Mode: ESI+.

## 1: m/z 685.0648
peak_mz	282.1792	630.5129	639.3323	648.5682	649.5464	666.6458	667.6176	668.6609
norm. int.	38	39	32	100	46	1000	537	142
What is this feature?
Likely inorganic or metal-containing ion. Estimated probability 0.80. Retention time: 768 s.

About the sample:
Species: Fungi
Mass spectrometer: amaZon X
Preparation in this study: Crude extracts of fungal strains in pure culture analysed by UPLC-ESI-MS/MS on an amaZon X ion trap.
Setting: root endosphere isolate
Method: UPLC-ESI-MS/MS, amaZon X
Material: crude extract of pure fungal culture
Project: Metabolomics-based chemotaxonomy of root endophytic fungi - UPLC-ESI-MS/MS dataset
Tags: Endophytes, Fungi
Accession: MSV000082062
